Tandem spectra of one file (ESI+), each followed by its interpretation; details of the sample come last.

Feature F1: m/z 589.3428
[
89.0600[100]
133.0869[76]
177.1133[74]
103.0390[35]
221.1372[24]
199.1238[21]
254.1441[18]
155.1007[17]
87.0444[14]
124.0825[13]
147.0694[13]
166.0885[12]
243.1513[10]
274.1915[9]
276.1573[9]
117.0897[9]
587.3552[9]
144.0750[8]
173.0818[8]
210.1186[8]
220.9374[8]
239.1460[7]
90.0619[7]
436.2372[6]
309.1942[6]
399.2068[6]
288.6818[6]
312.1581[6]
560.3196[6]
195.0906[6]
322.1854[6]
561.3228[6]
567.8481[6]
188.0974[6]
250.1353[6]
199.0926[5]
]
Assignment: Tentative composition C26H53O14+. This scan alone may not settle the call. Observed at 213 s.

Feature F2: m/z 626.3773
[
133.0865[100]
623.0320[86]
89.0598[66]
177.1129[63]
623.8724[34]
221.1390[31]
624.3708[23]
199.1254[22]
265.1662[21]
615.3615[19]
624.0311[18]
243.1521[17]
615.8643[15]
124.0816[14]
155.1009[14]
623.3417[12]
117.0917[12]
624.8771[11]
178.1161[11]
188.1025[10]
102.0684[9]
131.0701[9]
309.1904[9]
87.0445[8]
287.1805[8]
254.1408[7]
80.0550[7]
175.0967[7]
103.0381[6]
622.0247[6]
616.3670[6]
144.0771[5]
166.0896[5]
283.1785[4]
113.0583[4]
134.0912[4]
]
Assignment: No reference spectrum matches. Formula: undetermined. Small ions: 117.0917 C6H13O2+, 103.0381 C4H7O3+, 89.0598 C4H9O2+, 87.0445 C4H7O2+. Observed at 214 s.

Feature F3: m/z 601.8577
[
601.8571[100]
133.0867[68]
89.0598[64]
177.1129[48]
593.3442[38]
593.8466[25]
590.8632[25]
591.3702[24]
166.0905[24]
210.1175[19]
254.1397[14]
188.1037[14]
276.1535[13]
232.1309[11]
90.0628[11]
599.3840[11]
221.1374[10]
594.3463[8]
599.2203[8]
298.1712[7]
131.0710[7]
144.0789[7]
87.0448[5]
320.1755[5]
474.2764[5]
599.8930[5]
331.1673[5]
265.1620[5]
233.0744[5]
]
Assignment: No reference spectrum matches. Formula: undetermined. Small ions: 131.0710 C6H11O3+, 89.0598 C4H9O2+, 87.0448 C4H7O2+. Observed at 211 s.

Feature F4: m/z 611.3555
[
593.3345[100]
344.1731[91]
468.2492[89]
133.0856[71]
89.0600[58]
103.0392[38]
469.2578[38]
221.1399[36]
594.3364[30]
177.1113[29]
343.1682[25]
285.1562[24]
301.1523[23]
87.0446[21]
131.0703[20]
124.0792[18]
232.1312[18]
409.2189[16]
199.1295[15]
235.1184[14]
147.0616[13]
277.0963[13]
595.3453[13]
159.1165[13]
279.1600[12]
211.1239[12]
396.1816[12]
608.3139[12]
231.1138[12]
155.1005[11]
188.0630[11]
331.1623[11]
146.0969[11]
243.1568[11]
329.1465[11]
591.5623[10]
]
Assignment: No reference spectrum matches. Formula: undetermined. Small ions: 159.1165 C12H15+, 146.0969 C10H12N+, 131.0703 C6H11O3+, 103.0392 C4H7O3+, 89.0600 C4H9O2+, 87.0446 C4H7O2+. Observed at 215 s.

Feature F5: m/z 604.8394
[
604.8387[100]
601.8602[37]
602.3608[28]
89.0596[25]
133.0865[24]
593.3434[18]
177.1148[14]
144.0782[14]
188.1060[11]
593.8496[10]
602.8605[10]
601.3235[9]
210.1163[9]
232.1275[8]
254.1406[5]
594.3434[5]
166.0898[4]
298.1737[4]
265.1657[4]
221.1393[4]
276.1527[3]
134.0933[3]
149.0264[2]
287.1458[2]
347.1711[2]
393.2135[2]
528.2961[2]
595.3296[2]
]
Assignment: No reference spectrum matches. Formula: undetermined. Small ions: 89.0596 C4H9O2+. Observed at 211 s.

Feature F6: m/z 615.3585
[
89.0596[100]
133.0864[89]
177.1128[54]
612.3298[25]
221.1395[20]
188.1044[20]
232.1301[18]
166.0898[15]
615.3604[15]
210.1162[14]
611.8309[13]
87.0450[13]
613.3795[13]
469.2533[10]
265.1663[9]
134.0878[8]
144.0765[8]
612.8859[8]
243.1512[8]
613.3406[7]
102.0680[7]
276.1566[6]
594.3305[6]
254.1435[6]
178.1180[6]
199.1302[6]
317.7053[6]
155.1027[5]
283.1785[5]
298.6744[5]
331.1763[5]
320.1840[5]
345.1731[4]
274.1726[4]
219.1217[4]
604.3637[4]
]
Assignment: Tentative composition C28H55O14+. Another ion of the same compound would help confirm this. Observed at 213 s.
Peak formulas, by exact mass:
89.0596 = C4H9O2+
177.1128 = C8H17O4+
331.1763 = C16H27O7+
345.1731 = C13H29O10+
615.3604 = C28H55O14+ (precursor)

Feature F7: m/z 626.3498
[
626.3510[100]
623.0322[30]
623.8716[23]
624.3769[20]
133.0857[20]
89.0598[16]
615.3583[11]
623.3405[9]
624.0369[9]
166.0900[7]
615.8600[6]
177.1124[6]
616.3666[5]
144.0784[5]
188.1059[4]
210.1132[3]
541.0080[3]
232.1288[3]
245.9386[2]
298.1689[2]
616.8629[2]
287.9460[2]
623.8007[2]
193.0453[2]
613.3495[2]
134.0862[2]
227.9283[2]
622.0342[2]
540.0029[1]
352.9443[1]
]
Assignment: Tentative composition C30H53NNaO11+. Another ion of the same compound would help confirm this. Observed at 212 s.

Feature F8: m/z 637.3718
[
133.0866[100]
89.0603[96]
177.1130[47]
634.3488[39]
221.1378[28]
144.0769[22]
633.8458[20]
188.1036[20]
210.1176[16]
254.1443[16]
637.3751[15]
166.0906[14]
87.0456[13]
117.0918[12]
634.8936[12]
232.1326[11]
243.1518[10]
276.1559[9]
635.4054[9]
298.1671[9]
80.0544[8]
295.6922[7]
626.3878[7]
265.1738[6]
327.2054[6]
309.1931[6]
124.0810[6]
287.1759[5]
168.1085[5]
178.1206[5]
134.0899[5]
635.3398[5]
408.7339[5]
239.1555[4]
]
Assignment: Tentative composition C36H54NaO8+. This scan alone may not settle the call. Observed at 214 s.

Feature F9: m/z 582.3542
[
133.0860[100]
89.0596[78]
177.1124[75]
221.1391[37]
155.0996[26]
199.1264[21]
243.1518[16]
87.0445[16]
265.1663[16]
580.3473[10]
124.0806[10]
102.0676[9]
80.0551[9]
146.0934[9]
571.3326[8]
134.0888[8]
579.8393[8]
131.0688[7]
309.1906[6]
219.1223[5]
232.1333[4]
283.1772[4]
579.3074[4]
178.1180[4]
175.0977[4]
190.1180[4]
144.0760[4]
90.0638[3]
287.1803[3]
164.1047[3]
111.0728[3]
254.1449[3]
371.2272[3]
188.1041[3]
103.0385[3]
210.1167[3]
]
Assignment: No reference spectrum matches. Formula: undetermined. Small ions: 89.0596 C4H9O2+, 87.0445 C4H7O2+. Observed at 210 s.

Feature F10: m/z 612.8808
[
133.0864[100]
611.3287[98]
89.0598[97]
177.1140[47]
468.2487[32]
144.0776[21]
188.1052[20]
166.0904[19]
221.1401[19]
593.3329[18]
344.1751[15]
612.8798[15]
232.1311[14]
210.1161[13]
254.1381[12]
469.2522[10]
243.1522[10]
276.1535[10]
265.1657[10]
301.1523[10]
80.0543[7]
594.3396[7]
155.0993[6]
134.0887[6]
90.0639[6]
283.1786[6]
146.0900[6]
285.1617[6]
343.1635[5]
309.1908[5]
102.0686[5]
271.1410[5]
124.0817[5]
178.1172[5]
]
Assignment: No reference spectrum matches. Formula: undetermined. Small ions: 89.0598 C4H9O2+. Observed at 212 s.

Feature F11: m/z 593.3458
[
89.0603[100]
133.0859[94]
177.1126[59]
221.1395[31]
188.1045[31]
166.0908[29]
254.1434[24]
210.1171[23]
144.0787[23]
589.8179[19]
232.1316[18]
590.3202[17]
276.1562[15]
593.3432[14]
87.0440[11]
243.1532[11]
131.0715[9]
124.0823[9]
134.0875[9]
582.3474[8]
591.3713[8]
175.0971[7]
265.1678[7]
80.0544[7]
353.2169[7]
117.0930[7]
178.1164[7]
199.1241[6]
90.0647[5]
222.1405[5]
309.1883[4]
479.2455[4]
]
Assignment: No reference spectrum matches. Formula: undetermined. Small ions: 89.0603 C4H9O2+, 87.0440 C4H7O2+. Observed at 211 s.

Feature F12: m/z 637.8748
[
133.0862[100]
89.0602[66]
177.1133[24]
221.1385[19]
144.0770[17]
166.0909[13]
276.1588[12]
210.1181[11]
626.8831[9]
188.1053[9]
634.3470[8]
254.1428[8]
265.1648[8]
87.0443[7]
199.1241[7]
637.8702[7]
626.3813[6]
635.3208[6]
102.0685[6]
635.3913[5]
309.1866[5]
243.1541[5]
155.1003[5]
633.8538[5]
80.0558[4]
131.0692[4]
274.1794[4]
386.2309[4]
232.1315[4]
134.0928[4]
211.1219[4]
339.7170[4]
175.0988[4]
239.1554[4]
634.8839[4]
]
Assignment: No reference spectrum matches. Formula: undetermined. Small ions: 89.0602 C4H9O2+, 87.0443 C4H7O2+. Observed at 215 s.

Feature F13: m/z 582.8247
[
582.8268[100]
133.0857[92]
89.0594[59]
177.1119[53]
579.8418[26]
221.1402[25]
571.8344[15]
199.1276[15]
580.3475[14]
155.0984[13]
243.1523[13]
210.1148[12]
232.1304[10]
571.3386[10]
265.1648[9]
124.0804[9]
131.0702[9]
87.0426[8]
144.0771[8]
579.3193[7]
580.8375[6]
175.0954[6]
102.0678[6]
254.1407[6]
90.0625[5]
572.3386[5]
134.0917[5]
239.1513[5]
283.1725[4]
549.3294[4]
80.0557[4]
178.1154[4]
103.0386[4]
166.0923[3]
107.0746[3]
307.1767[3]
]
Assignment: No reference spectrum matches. Formula: undetermined. Small ions: 131.0702 C6H11O3+, 89.0594 C4H9O2+. Observed at 210 s.

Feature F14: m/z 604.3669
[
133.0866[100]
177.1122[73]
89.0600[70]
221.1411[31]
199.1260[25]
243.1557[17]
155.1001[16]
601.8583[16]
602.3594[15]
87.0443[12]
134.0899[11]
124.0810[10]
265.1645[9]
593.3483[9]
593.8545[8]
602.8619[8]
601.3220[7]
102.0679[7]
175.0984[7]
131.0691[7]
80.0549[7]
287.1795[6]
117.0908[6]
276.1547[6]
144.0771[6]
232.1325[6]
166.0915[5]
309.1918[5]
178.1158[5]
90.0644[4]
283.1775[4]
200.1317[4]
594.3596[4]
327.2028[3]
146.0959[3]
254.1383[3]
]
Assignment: Tentative composition C30H54NO11+. This scan alone may not settle the call. Observed at 212 s.
Peak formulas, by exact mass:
87.0443 = C4H7O2+
89.0600 = C4H9O2+
117.0908 = C6H13O2+
131.0691 = C6H11O3+
177.1122 = C8H17O4+
221.1411 = C13H19NO2+•
232.1325 = C14H18NO2+
265.1645 = C12H25O6+
287.1795 = C22H23+
309.1918 = C14H29O7+

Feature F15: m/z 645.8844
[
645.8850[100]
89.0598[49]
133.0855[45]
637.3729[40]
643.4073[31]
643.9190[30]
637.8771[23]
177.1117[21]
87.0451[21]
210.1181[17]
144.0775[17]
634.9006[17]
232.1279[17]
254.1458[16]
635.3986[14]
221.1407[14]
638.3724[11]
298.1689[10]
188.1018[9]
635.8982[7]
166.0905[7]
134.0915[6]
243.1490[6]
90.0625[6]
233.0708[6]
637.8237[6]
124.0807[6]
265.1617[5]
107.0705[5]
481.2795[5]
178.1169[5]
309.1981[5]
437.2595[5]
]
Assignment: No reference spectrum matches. Formula: undetermined. Small ions: 107.0705 C4H11O3+, 89.0598 C4H9O2+. Observed at 215 s.

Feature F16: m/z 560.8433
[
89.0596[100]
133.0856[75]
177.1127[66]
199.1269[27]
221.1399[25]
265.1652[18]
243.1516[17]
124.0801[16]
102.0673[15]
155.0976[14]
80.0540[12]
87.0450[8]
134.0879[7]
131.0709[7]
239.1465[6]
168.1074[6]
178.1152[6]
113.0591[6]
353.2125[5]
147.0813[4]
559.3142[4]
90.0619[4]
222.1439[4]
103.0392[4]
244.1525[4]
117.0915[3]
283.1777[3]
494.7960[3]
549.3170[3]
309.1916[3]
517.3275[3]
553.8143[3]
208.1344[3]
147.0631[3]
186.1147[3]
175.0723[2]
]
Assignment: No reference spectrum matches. Formula: undetermined. Small ions: 131.0709 C6H11O3+, 89.0596 C4H9O2+. Observed at 210 s.

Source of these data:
Species: Homo sapiens
Acquired on: maXis impact HD
Extract: 90% ethanol-water
Material: stool (fecal swab)
Method: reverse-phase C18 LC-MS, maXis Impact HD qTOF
Project: American Gut Phase 1 - Metabolomics
Tags: human, stool, fecal, metabolome
Repository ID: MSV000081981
